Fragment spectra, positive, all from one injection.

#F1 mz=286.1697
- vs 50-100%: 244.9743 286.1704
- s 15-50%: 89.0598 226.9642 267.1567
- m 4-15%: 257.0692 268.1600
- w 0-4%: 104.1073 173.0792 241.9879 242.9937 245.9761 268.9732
Fragments with one fitting formula: 104.1073 C5H14NO+. Retention 1.7 min.

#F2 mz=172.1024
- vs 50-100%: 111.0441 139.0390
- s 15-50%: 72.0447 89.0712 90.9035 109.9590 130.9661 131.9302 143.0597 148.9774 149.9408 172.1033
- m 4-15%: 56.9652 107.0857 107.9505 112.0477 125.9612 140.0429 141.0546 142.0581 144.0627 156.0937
Unknown. Retention 1.7 min.

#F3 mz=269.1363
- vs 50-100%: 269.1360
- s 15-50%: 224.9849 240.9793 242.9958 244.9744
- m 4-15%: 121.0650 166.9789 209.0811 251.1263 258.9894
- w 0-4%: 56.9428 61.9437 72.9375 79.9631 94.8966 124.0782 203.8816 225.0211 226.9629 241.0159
Ion formula probably C12H22NaO5+. Retention 1.7 min.

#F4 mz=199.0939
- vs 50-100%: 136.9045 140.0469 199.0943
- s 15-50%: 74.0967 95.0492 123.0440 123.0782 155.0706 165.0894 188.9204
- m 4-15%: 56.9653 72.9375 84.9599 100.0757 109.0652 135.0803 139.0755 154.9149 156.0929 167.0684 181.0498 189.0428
Ion formula C8H16NaO4+; adduct and structure open. Another ion of the same compound would help confirm this. Much of the strong signal is not assigned to this ion. Retention 1.7 min.

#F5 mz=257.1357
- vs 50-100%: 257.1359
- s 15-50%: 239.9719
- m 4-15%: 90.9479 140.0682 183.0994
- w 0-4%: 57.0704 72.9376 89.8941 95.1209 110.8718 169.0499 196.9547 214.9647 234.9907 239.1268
Ion formula C11H22NaO5+; adduct and structure open. A better scan would help confirm this. Retention 1.7 min.

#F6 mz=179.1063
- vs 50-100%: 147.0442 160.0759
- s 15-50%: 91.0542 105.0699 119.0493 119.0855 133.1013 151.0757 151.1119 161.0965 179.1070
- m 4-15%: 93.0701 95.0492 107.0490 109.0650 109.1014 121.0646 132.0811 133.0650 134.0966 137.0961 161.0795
Ion formula C11H15O2+; adduct and structure open. Confidence 0.99. Retention 1.8 min.
Assigned peaks: m/z 179.1070 C11H15O2+ (precursor); m/z 161.0965 C11H13O+ (loss of H2O); m/z 151.1119 C10H15O+ (loss of CO); m/z 151.0757 C9H11O2+ (loss of C2H4); m/z 137.0961 C9H13O+ (loss of C2H2O); m/z 133.1013 C10H13+ (loss of CH2O2); m/z 133.0650 C9H9O+ (loss of C2H6O); m/z 121.0646 C8H9O+ (loss of C3H6O); m/z 119.0855 C9H11+ (loss of C2H4O2); m/z 119.0493 C8H7O+ (loss of C3H8O); m/z 109.1014 C8H13+ (loss of C3H2O2); m/z 109.0650 C7H9O+ (loss of C4H6O); m/z 107.0490 C7H7O+ (loss of C4H8O); m/z 105.0699 C8H9+ (loss of C3H6O2); m/z 95.0492 C6H7O+ (loss of C5H8O); m/z 93.0701 C7H9+ (loss of C4H6O2); m/z 91.0542 C7H7+ (loss of C4H8O2)

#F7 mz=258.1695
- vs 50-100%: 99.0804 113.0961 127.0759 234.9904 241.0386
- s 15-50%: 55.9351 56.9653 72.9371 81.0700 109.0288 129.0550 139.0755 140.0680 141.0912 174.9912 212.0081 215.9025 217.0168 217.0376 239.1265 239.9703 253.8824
Ion formula probably C13H24NO4+. Retention 1.8 min.

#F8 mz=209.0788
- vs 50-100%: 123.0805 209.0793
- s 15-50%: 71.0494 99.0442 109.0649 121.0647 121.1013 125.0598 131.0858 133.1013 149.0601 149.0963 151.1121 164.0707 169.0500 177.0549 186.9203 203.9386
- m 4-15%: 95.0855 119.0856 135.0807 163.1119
Fragments with one fitting formula: 125.0598 C7H9O2+, 123.0805 C8H11O+, 109.0649 C7H9O+, 99.0442 C5H7O2+, 95.0855 C7H11+, 71.0494 C4H7O+. Retention 1.8 min.

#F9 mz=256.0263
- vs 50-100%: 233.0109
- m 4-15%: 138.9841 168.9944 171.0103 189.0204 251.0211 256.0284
Likely iron adduct ion: FeC9H14NO4+. Confidence 0.76. Retention 1.8 min.

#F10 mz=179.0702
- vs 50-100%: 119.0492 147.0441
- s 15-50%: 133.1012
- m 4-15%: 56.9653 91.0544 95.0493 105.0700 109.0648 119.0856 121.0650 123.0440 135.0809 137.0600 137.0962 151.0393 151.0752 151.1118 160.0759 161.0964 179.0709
Tentatively Methyl 4-hydroxycinnamate, COC(=O)C=Cc1ccc(O)cc1 or a related isomer (C10H10O3, [M+H]+). Confidence 0.53. Retention 1.9 min.
Assigned peaks: m/z 179.0709 C10H11O3+ (precursor); m/z 151.0752 C9H11O2+ (loss of CO); m/z 151.0393 C8H7O3+ (loss of C2H4); m/z 147.0441 C9H7O2+ (loss of CH4O); m/z 137.0600 C8H9O2+ (loss of C2H2O); m/z 135.0809 C9H11O+ (loss of CO2); m/z 123.0440 C7H7O2+ (loss of C3H4O); m/z 121.0650 C8H9O+ (loss of C2H2O2); m/z 119.0492 C8H7O+ (loss of C2H4O2); m/z 109.0648 C7H9O+ (loss of C3H2O2); m/z 105.0700 C8H9+ (loss of C2H2O3); m/z 95.0493 C6H7O+ (loss of C4H4O2); m/z 91.0544 C7H7+ (loss of C3H4O3)
Chance of each structure for C10H10O3 [M+H]+: 0.39 Methyl 4-hydroxycinnamate, COC(=O)C=Cc1ccc(O)cc1; 0.07 Coniferyl aldehyde, COc1cc(C=CC=O)ccc1O; 0.54 not listed

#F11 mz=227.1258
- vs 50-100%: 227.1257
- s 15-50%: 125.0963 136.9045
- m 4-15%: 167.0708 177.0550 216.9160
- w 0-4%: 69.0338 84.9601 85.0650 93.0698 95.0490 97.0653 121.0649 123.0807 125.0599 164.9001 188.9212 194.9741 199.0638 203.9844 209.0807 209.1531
Fragments with one fitting formula: 167.0708 C9H11O3+, 93.0698 C7H9+, 85.0650 C5H9O+. Retention 1.9 min.

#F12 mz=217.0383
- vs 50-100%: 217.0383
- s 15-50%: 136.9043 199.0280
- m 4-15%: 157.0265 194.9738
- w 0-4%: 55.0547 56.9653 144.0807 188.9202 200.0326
Losses from the precursor: H2O to 199.0280. Fragments with one fitting formula: 55.0547 C4H7+. Retention 1.9 min.

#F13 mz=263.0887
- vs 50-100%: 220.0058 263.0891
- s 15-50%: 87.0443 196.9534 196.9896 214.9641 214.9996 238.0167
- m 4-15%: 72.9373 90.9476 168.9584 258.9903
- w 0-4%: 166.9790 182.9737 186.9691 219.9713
Ion formula probably C12H16NaO5+. Another ion of the same compound would help confirm this. Much of the strong signal is not assigned to this ion. Retention 1.9 min.

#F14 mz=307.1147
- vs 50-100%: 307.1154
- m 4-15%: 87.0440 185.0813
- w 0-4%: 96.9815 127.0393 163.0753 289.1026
Ion formula probably C14H20NaO6+. Confidence 0.87. Retention 2.0 min.
Assigned peaks: m/z 307.1154 C14H20NaO6+ (precursor); m/z 185.0813 C9H13O4+ (loss of C5H7NaO2); m/z 163.0753 C10H11O2+ (loss of C4H9NaO4); m/z 127.0393 C6H7O3+ (loss of C8H13NaO3); m/z 87.0440 C4H7O2+

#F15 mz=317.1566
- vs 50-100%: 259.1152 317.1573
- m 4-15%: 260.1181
Ion formula probably C13H26NaO7+. Confidence 0.66. Retention 2.0 min.
Assigned peaks: m/z 317.1573 C13H26NaO7+ (precursor); m/z 259.1152 C10H20NaO6+ (loss of C3H6O)

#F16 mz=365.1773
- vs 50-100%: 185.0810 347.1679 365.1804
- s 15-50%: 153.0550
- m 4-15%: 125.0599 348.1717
Losses from the precursor: H2O to 347.1679. Ranked ion formulas (unconfirmed): C20H29O4S+, score 0.54. If right, neutral C20H28O4S, [M+H]+. If C20H29O4S+: fragment formulas: 347.1679 C20H27O3S+, 185.0810 C9H13O4+, 153.0550 C8H9O3+, 125.0599 C7H9O2+. Retention 2.0 min.

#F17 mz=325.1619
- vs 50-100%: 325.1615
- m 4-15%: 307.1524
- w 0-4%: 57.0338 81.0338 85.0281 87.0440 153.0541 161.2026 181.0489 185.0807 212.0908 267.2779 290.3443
Ion formula probably C15H26NaO6+. Confidence 0.81. Retention 2.0 min.
Assigned peaks: m/z 325.1615 C15H26NaO6+ (precursor); m/z 307.1524 C15H24NaO5+ (loss of H2O); m/z 185.0807 C9H13O4+ (loss of C6H13NaO2); m/z 153.0541 C8H9O3+ (loss of C7H17NaO3); m/z 87.0440 C4H7O2+; m/z 85.0281 C4H5O2+; m/z 81.0338 C5H5O+; m/z 57.0338 C3H5O+

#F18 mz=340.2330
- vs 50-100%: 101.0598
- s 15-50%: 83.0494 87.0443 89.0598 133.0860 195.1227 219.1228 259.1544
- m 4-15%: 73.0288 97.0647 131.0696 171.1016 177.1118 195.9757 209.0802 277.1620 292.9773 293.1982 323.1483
Ion formula probably C15H34NO7+. Confidence 0.68. Retention 2.0 min.
Assigned peaks: m/z 259.1544 C13H23O5+ (loss of C2H11NO2); m/z 195.1227 C8H19O5+ (loss of C7H15NO2); m/z 177.1118 C8H17O4+ (loss of C7H17NO3); m/z 171.1016 C9H15O3+ (loss of C6H19NO4); m/z 133.0860 C6H13O3+; m/z 131.0696 C6H11O3+; m/z 101.0598 C5H9O2+; m/z 97.0647 C6H9O+; m/z 89.0598 C4H9O2+; m/z 87.0443 C4H7O2+; m/z 83.0494 C5H7O+; m/z 73.0288 C3H5O2+

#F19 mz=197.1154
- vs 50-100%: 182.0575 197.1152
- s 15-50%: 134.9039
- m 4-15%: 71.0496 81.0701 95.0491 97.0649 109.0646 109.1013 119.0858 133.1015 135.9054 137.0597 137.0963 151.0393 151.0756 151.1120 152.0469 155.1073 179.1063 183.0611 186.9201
Ion formula probably C9H18NaO3+. This spectrum alone may not be enough to confirm it. Retention 2.0 min.

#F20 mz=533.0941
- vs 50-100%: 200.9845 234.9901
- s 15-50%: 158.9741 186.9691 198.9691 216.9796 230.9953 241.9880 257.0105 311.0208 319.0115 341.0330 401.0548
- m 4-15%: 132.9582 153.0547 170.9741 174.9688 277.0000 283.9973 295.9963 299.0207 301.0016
Fragments with one fitting formula: 153.0547 C8H9O3+. Ranked ion formulas (unconfirmed): C19H28NaO12P2+, score 0.11. Retention 2.0 min.

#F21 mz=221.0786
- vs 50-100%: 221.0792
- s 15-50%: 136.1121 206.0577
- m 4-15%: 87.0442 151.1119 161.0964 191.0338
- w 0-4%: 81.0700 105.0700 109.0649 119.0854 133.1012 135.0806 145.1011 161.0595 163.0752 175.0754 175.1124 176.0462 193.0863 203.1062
Ion formula probably C10H14NaO4+. This spectrum alone may not be enough to confirm it. Retention 2.0 min.

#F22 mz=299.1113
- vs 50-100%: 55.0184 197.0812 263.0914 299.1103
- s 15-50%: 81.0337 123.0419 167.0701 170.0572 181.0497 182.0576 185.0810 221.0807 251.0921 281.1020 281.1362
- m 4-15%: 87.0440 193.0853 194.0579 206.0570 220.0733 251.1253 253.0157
Ion formula probably C14H19O7+. A better scan would help confirm this. Confidence 0.62. Retention 2.1 min.
Assigned peaks: m/z 299.1103 C14H19O7+ (precursor); m/z 281.1020 C14H17O6+ (loss of H2O); m/z 263.0914 C14H15O5+ (loss of 2 H2O); m/z 251.0921 C13H15O5+ (loss of CH4O2); m/z 221.0807 C12H13O4+ (loss of C2H6O3); m/z 220.0733 C12H12O4+•; m/z 206.0570 C11H10O4+•; m/z 197.0812 C10H13O4+ (loss of C4H6O3); m/z 194.0579 C10H10O4+•; m/z 193.0853 C11H13O3+ (loss of C3H6O4); m/z 185.0810 C9H13O4+ (loss of C5H6O3); m/z 182.0576 C9H10O4+•; m/z 181.0497 C9H9O4+ (loss of C5H10O3); m/z 170.0572 C8H10O4+•; m/z 167.0701 C9H11O3+ (loss of C5H8O4); m/z 87.0440 C4H7O2+; m/z 81.0337 C5H5O+; m/z 55.0184 C3H3O+

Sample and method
Instrument: Q Exactive
This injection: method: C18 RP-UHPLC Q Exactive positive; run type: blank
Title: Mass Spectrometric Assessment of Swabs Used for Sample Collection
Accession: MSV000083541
